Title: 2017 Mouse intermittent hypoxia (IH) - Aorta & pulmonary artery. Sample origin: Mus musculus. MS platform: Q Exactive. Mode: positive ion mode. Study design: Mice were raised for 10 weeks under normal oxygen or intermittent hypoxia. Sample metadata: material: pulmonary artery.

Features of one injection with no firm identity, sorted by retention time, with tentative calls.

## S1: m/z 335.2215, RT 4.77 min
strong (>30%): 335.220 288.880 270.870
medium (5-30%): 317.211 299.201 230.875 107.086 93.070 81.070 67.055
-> Neutral losses: H2O to 317.211, 2 H2O to 299.201. Fragments with one fitting formula: 107.086 C8H11+, 93.070 C7H9+, 81.070 C6H9+, 67.055 C5H7+. Formula: undetermined. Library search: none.

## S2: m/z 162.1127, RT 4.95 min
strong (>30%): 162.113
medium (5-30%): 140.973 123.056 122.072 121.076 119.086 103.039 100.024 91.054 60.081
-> Neutral losses: C3H9N to 103.039. Fragments with one fitting formula: 103.039 C4H7O3+, 60.081 C3H10N+. Formula: undetermined. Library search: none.

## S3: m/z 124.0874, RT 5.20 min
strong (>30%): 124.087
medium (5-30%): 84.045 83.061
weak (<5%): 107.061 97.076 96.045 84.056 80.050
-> Ion formula C6H10N3+; adduct and structure open.
Peak assignments: 80.050 C5H6N+ (loss of CH4N2); 83.061 C4H7N2+ (loss of C2H3N); 84.056 C3H6N3+ (loss of C3H4); 97.076 C5H9N2+ (loss of HCN); 107.061 C6H7N2+ (loss of NH3); 124.087 C6H10N3+ (precursor)

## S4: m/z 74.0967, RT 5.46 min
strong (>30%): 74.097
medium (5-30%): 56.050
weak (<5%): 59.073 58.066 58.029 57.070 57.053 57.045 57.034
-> Ion formula probably C4H12N+. May be an in-source fragment.

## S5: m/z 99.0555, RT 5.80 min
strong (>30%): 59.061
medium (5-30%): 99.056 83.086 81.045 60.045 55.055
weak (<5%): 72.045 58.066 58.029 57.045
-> Ion C4H7N2O+, likely [M+H]+ of C4H6N2O; structure open.
Peak assignments: 57.045 C2H5N2+ (loss of C2H2O); 58.029 C2H4NO+ (loss of C2H3N); 60.045 C2H6NO+ (loss of C2HN); 72.045 C3H6NO+ (loss of HCN); 81.045 C4H5N2+ (loss of H2O); 99.056 C4H7N2O+ (precursor)

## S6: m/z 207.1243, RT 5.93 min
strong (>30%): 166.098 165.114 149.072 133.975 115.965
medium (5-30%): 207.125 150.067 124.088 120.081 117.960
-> Ion formula C10H15N4O+; adduct and structure open. This ion alone may not settle the call.
Peak assignments: 120.081 C8H10N+ (loss of C2H5N3O); 124.088 C6H10N3+ (loss of C4H5NO); 149.072 C8H9N2O+ (loss of C2H6N2); 150.067 C7H8N3O+ (loss of C3H7N); 165.114 C8H13N4+ (loss of C2H2O); 166.098 C8H12N3O+ (loss of C2H3N); 207.125 C10H15N4O+ (precursor)

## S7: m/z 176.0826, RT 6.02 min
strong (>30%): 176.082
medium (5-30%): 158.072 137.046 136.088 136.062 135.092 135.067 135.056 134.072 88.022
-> Ion formula probably C9H10N3O+.
Peak assignments: 134.072 C7H8N3+ (loss of C2H2O); 135.056 C7H7N2O+ (loss of C2H3N); 158.072 C9H8N3+ (loss of H2O); 176.082 C9H10N3O+ (precursor)

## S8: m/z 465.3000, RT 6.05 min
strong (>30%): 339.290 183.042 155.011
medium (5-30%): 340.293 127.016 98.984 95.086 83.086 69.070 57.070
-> [M+H]+ of C23H45O7P; a weak lead is CCCCCCCCC=CCCCCCCCC(=O)OCC(O)COP(=O)(O)OCC or something close to it.
Peak assignments: 57.070 C4H9+; 69.070 C5H9+; 83.086 C6H11+; 95.086 C7H11+; 98.984 H4O4P+; 127.016 C2H8O4P+; 155.011 C3H8O5P+; 183.042 C5H12O5P+; 339.290 C21H39O3+
Possible structures for C23H45O7P [M+H]+ (probability): 0.51 CCCCCCCCC=CCCCCCCCC(=O)OCC(O)COP(=O)(O)OCC; 0.10 CCCCCCCCC=CCCCCCCCC(=O)OCC(O)COP(=O)(OC)OC; 0.39 other

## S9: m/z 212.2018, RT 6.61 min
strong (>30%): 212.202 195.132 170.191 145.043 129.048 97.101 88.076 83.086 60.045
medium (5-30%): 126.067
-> Ion formula probably C13H26NO+.
Peak assignments: 60.045 C2H6NO+; 83.086 C6H11+; 88.076 C4H10NO+; 97.101 C7H13+; 170.191 C11H24N+ (loss of C2H2O); 212.202 C13H26NO+ (precursor)
Possible structures for C13H25NO [M+H]+ (probability): 0.11 N-[(E)-undec-2-enyl]acetamide, CCCCCCCCC=CCNC(C)=O; 0.89 other

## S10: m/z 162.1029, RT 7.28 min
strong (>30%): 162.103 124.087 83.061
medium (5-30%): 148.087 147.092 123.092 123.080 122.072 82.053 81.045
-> Ion formula probably C9H12N3+.
Peak assignments: 81.045 C4H5N2+ (loss of C5H7N); 83.061 C4H7N2+ (loss of C5H5N); 122.072 C6H8N3+ (loss of C3H4); 123.080 C6H9N3+•; 123.092 C7H11N2+ (loss of C2HN); 124.087 C6H10N3+ (loss of C3H2); 148.087 C8H10N3+ (loss of CH2); 162.103 C9H12N3+ (precursor)

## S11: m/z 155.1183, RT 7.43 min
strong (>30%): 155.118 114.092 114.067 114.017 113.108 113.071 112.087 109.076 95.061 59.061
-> Ion formula probably C8H15N2O+.
Peak assignments: 59.061 C2H7N2+ (loss of C6H8O); 95.061 C5H7N2+ (loss of C3H8O); 109.076 C6H9N2+ (loss of C2H6O); 113.071 C5H9N2O+ (loss of C3H6); 113.108 C6H13N2+ (loss of C2H2O); 114.092 C6H12NO+ (loss of C2H3N); 155.118 C8H15N2O+ (precursor)

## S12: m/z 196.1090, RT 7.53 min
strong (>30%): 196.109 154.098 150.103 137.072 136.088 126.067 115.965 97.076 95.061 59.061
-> Ion formula probably C9H14N3O2+.
Peak assignments: 59.061 C2H7N2+; 95.061 C5H7N2+; 97.076 C5H9N2+ (loss of C4H5NO2); 126.067 C5H8N3O+ (loss of C4H6O); 136.088 C7H10N3+ (loss of C2H4O2); 137.072 C7H9N2O+ (loss of C2H5NO); 150.103 C8H12N3+ (loss of CH2O2); 154.098 C7H12N3O+ (loss of C2H2O); 196.109 C9H14N3O2+ (precursor)

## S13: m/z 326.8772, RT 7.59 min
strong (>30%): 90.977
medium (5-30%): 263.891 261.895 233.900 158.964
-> Reads as inorganic or metal-containing ion.

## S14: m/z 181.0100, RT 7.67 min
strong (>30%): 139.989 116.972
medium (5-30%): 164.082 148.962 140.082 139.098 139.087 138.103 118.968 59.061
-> Formula: undetermined. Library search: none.

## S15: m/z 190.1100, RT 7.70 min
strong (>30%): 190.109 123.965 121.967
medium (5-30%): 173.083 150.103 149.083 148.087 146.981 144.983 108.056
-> Ion formula probably C9H12N5+.

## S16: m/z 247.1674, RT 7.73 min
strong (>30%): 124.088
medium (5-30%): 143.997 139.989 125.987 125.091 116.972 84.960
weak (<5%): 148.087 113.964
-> Ion formula probably C12H19N6+. The call may need more than this one scan.
Peak assignments: 124.088 C6H10N3+; 148.087 C8H10N3+ (loss of C4H9N3)

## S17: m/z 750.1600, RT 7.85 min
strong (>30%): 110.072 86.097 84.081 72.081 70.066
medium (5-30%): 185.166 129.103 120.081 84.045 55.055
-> Fragments with one fitting formula: 129.103 C6H13N2O+, 120.081 C8H10N+, 110.072 C5H8N3+, 86.097 C5H12N+, 84.081 C5H10N+, 84.045 C4H6NO+, 72.081 C4H10N+, 70.066 C4H8N+, 55.055 C4H7+. Commonly read as 120.081 (phenylalanine immonium), 110.072 (histidine immonium), 86.097 (leucine or isoleucine immonium), though other structures fit. Formula: undetermined. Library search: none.

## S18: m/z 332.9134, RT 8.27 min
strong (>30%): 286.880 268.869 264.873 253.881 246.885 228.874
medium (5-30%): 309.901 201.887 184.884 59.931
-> Reads as inorganic or metal-containing ion.

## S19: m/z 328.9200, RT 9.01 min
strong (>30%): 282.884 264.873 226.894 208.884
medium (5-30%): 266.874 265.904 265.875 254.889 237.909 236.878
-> Reads as inorganic or metal-containing ion.
